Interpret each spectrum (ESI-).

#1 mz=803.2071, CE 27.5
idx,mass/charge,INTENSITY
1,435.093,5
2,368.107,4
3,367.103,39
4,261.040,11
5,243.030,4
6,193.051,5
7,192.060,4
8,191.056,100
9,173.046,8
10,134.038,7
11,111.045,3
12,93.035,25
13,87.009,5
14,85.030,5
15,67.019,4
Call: Low-mass fragments fit 93.035 C6H5O-, 87.009 C3H3O3-. Often a marker: 93.035 (phenolate); isomers are possible. No formula scored well. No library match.

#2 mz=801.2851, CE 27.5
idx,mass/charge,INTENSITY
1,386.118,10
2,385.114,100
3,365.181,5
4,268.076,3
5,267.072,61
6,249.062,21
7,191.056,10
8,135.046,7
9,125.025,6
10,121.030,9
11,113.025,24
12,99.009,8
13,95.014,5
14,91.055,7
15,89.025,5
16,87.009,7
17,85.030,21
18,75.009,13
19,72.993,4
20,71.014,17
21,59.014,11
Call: Low-mass fragments fit 125.025 C6H5O3-, 113.025 C5H5O3-, 99.009 C4H3O3-, 91.055 C7H7-, 89.025 C3H5O3-, 87.009 C3H3O3-, 85.030 C4H5O2-, 75.009 C2H3O3-, 71.014 C3H3O2-, 59.014 C2H3O2-. Often a marker: 113.025 (hexuronic acid or hexose fragment); isomers are possible. No formula scored well. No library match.

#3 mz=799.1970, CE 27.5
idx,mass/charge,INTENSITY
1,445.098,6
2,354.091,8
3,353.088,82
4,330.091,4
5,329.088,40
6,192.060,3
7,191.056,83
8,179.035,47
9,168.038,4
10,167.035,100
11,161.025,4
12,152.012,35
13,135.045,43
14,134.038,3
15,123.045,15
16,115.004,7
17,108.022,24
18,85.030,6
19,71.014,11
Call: Low-mass fragments fit 123.045 C7H7O2-, 115.004 C4H3O4-, 85.030 C4H5O2-, 71.014 C3H3O2-. No formula scored well. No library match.

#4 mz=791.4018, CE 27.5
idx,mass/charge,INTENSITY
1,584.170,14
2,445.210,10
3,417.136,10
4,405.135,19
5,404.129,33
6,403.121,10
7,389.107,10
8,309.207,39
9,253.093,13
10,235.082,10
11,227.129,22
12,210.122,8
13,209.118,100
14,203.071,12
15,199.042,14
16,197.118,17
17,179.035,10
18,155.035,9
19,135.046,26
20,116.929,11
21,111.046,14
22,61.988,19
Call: Low-mass fragments fit 155.035 C7H7O4-, 111.046 C6H7O2-. No formula scored well. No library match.

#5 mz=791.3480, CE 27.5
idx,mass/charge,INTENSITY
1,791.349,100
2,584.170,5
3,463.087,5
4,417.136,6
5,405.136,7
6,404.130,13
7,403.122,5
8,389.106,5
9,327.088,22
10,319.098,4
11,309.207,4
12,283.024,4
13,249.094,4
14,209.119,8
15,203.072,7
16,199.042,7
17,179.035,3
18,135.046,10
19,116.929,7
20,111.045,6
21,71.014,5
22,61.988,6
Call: Low-mass fragments fit 111.045 C6H7O2-, 71.014 C3H3O2-. No formula scored well. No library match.

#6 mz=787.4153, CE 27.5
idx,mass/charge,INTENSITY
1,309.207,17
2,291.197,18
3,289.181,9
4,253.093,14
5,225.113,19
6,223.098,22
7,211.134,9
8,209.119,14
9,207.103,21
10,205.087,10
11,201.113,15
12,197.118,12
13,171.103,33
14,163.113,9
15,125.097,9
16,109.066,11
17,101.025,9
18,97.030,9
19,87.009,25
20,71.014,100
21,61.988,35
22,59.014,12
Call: Low-mass fragments fit 171.103 C9H15O3-, 163.113 C11H15O-, 125.097 C8H13O-, 109.066 C7H9O-, 101.025 C4H5O3-, 97.030 C5H5O2-, 87.009 C3H3O3-, 71.014 C3H3O2-, 59.014 C2H3O2-. No formula scored well. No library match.

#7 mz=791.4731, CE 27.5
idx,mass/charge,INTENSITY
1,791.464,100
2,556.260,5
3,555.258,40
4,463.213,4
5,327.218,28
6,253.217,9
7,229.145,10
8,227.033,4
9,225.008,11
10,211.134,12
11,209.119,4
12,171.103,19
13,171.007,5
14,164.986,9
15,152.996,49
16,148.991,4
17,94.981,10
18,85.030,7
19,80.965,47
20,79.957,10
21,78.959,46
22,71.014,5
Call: Low-mass fragments fit 171.103 C9H15O3-, 85.030 C4H5O2-, 71.014 C3H3O2-. No formula scored well. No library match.

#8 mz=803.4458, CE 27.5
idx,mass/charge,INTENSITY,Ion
1,461.203,8,C21H33O11-
2,342.237,10,
3,341.234,90,C19H33O5-
4,253.093,25,C9H17O8-
5,241.145,35,C13H21O4-
6,235.082,11,C9H15O7-
7,227.129,10,C12H19O4-
8,225.148,15,
9,225.113,42,C12H17O4-
10,211.134,12,C12H19O3-
11,209.118,100,C12H17O3-
12,207.103,22,C12H15O3-
13,201.113,21,C10H17O4-
14,193.124,9,C12H17O2-
15,171.103,62,C9H15O3-
16,163.113,12,C11H15O-
17,125.098,10,C8H13O-
18,101.025,10,C4H5O3-
19,97.066,8,C6H9O-
20,83.050,9,C5H7O-
21,71.014,27,C3H3O2-
22,59.014,13,C2H3O2-
Call: Tentative composition C40H67O16-.

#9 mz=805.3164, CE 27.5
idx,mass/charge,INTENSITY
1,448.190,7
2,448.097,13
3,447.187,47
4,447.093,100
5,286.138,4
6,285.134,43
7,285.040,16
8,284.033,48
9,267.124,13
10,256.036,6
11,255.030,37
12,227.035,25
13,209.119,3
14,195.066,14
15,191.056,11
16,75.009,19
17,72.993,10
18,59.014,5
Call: Low-mass fragments fit 75.009 C2H3O3-, 72.993 C2HO3-, 59.014 C2H3O2-. No formula scored well. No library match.

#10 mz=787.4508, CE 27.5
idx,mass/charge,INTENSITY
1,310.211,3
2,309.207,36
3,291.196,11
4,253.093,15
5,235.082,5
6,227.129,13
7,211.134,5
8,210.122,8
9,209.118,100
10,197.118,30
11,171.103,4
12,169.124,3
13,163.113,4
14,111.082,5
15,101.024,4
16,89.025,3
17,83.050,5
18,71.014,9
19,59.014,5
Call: Low-mass fragments fit 111.082 C7H11O-, 71.014 C3H3O2-. No formula scored well. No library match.

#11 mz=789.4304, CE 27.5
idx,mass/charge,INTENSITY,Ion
1,461.203,7,C21H33O11-
2,328.221,8,
3,327.218,72,C18H31O5-
4,309.207,8,C18H29O4-
5,253.093,25,C9H17O8-
6,235.083,9,C9H15O7-
7,229.145,11,C12H21O4-
8,227.129,11,C12H19O4-
9,225.113,34,C12H17O4-
10,211.134,15,C12H19O3-
11,209.118,100,C12H17O3-
12,207.103,21,C12H15O3-
13,201.113,15,C10H17O4-
14,171.103,52,C9H15O3-
15,163.113,11,C11H15O-
16,109.066,7,C7H9O-
17,101.025,8,C4H5O3-
18,89.025,6,C3H5O3-
19,85.030,7,C4H5O2-
20,83.050,8,C5H7O-
21,71.014,54,C3H3O2-
22,59.014,10,C2H3O2-
Call: Likely formula C39H66O16 ([M-H]-, ion C39H65O16-).

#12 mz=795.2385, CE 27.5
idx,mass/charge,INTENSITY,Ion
1,448.096,14,
2,447.093,100,C21H19O11-
3,302.039,4,
4,301.035,44,C15H9O7-
5,300.028,59,C15H8O7-•
6,271.025,26,
7,255.030,14,
8,243.030,5,C13H7O5-
9,178.999,5,
10,151.004,10,
Call: Tentative composition C36H43O20-.

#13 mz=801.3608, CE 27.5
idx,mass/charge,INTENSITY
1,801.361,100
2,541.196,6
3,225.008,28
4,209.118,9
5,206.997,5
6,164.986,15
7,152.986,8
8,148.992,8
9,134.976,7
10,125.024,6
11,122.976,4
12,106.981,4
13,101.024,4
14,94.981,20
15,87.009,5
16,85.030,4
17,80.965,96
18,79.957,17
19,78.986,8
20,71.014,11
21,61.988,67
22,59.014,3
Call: Low-mass fragments fit 125.024 C6H5O3-, 71.014 C3H3O2-. No formula scored well. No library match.

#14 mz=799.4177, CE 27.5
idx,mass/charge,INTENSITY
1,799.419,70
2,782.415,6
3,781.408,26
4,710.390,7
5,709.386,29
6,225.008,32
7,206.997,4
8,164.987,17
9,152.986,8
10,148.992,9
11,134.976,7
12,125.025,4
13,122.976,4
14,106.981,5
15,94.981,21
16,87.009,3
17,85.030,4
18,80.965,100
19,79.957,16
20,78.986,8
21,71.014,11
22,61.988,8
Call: Losses from the precursor: H2O to 781.408. Low-mass fragments fit 71.014 C3H3O2-. No formula scored well. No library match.

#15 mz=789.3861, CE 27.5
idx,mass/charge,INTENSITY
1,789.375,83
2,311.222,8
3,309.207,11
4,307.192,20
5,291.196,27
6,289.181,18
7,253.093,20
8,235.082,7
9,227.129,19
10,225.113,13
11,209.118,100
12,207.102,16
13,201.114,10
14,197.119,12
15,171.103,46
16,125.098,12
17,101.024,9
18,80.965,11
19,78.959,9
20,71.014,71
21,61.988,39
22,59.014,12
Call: Low-mass fragments fit 171.103 C9H15O3-, 125.098 C8H13O-, 101.024 C4H5O3-, 71.014 C3H3O2-, 59.014 C2H3O2-. No formula scored well. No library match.

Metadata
Species named by the depositors: Hypericum longistylum
Instrument: Q Exactive
Title: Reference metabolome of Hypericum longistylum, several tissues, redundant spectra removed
